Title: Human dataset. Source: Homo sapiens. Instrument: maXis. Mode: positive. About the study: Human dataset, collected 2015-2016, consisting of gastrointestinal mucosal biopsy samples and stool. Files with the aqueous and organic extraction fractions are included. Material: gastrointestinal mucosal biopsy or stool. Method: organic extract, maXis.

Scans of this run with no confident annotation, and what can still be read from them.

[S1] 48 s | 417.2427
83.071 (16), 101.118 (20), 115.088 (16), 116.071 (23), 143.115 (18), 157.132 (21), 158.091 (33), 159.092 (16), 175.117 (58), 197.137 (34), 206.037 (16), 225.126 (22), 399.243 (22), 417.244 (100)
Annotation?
The ion is C17H33N6O6+. A better scan would help confirm this.

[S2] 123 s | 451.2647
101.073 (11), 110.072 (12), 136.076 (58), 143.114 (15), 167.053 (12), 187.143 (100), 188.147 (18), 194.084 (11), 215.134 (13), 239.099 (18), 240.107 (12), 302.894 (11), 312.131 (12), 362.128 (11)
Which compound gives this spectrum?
Fragments with one fitting formula: 136.076 C8H10NO+. Formula: undetermined. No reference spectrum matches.

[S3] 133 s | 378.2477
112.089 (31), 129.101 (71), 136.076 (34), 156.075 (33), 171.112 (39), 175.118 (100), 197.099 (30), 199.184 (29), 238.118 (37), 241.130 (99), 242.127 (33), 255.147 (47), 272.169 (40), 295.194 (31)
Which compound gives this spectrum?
Fragments with one fitting formula: 136.076 C8H10NO+. Formula: undetermined. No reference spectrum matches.

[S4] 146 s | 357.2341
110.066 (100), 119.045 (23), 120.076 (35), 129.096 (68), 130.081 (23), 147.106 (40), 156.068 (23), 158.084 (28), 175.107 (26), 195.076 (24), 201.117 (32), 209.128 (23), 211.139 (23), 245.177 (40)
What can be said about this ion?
Formula: undetermined. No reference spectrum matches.

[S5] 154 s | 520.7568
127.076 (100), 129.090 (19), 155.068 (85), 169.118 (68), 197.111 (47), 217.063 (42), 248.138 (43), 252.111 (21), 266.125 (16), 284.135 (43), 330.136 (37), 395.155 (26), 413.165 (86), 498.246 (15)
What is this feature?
Fragments with one fitting formula: 127.076 C7H11O2+. Formula: undetermined. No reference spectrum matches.

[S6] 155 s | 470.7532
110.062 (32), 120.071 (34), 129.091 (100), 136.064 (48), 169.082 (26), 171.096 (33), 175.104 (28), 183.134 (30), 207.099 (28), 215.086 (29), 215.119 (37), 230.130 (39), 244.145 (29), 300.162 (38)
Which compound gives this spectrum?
Fragments with one fitting formula: 129.091 C7H13O2+. Formula: undetermined. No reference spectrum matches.

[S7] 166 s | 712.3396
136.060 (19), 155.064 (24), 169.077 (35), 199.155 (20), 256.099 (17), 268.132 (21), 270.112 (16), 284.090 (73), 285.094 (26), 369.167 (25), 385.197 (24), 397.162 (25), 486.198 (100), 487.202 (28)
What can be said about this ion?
Formula: undetermined. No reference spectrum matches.

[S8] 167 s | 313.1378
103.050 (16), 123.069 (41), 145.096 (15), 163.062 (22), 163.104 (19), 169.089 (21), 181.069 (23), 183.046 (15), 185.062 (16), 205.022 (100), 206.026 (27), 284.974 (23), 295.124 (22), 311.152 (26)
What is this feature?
Fragments with one fitting formula: 145.096 C6H13N2O2+. Formula: undetermined. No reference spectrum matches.

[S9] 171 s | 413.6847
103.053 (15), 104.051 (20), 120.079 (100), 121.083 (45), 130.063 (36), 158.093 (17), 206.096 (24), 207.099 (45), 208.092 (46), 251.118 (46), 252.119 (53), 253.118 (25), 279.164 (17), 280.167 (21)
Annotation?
Formula: undetermined. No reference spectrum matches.

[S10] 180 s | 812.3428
155.054 (18, C4H11O6+), 215.101 (54, C7H13N5O3+•), 256.084 (50), 284.076 (100), 301.105 (17), 369.152 (39), 397.140 (34), 437.139 (16), 486.172 (98), 487.179 (24), 516.229 (16), 599.241 (27), 600.237 (22), 711.779 (17)
Best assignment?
Best ion formula, uncertain: C42H50N7O8S+. Estimated probability 0.66.

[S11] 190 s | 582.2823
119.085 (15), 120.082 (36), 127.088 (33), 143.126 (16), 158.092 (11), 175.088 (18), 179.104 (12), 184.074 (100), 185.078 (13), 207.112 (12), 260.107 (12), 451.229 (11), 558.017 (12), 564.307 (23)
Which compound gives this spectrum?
Fragments with one fitting formula: 158.092 C6H12N3O2+, 120.082 C8H10N+, 119.085 C9H11+. Formula: undetermined. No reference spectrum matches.

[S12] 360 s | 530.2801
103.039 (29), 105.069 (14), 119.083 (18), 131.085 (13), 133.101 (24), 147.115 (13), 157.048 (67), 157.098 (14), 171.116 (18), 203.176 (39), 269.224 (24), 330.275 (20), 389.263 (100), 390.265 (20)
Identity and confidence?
Neutral losses: C2H8NO4P to 389.263. Fragments with one fitting formula: 133.101 C10H13+, 103.039 C4H7O3+. Formula: undetermined. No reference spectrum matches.

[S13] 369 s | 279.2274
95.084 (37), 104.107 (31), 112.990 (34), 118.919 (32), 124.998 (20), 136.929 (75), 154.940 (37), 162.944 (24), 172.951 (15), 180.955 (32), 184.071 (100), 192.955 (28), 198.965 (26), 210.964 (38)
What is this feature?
Fragments with one fitting formula: 104.107 C5H14NO+. Formula: undetermined. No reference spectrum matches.

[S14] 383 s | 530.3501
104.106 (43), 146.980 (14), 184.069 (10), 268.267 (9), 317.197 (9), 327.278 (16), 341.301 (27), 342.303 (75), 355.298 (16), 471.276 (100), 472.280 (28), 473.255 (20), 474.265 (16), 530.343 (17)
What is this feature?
Neutral losses: C3H9N to 471.276. Fragments with one fitting formula: 104.106 C5H14NO+. Formula: undetermined. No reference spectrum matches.

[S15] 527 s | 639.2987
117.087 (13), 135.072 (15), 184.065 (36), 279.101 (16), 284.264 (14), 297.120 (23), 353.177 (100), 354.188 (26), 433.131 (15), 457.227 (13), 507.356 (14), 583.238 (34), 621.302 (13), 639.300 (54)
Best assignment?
Neutral losses: C4H8 to 583.238. Formula: undetermined. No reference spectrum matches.
